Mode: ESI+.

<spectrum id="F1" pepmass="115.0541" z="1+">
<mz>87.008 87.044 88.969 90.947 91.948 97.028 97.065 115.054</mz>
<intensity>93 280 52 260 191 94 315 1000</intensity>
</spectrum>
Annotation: No formula scored well. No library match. Retention 2.1 min.

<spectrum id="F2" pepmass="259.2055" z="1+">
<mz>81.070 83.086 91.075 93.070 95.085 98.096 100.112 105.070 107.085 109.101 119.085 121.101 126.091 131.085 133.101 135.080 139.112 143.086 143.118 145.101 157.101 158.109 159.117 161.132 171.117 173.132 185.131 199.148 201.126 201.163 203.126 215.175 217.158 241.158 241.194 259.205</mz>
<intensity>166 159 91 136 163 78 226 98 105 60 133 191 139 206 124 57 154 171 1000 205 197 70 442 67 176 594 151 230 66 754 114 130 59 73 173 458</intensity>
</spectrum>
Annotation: Mass differences fit H2O to 241.194. Composition C18H27O+; not identified further. (p = 1.00). Retention 3.3 min.

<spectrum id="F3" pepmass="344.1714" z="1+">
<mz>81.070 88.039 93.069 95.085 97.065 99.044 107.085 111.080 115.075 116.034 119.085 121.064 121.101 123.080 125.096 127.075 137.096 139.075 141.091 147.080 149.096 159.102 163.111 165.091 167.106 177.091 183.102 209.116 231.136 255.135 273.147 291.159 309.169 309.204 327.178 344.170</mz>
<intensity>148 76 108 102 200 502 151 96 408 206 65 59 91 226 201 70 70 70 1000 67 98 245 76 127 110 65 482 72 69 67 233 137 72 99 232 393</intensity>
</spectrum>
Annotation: By mass alone: 159.102 C8H15O3+, 141.091 C8H13O2+, 125.096 C8H13O+, 123.080 C8H11O+, 116.034 C4H6NO3+, 115.075 C6H11O2+, 99.044 C5H7O2+, 97.065 C6H9O+. No formula scored well. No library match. Retention 3.8 min.

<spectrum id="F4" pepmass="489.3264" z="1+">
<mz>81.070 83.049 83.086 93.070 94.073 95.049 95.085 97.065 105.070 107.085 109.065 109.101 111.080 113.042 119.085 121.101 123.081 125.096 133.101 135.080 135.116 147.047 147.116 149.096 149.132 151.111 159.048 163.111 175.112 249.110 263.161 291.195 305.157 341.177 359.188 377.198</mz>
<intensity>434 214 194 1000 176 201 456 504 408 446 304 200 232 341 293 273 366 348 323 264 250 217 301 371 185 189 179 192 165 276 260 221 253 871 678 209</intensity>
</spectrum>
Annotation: By mass alone: 149.096 C10H13O+, 123.081 C8H11O+, 107.085 C8H11+, 105.070 C8H9+, 97.065 C6H9O+, 95.085 C7H11+, 93.070 C7H9+, 81.070 C6H9+. No formula scored well. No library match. Retention 5.9 min.

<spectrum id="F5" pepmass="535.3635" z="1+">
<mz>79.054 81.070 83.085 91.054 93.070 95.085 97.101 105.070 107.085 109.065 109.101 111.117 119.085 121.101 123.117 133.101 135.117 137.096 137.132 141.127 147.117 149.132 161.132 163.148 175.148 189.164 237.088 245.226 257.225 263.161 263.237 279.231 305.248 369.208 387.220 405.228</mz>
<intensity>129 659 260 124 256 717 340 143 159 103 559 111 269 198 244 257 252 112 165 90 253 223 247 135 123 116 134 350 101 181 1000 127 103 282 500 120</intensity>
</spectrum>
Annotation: By mass alone: 133.101 C10H13+, 119.085 C9H11+, 109.101 C8H13+, 97.101 C7H13+, 95.085 C7H11+, 93.070 C7H9+, 83.085 C6H11+, 81.070 C6H9+. Tentative formulas, best first: C32H47N4O3+, score 0.14. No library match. Retention 7.7 min.

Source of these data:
Study organism: Homo sapiens
Acquired on: Q Exactive
Extract: ethanol
Setting: house
Material: surface swab
Dataset: Homechem LCMS data
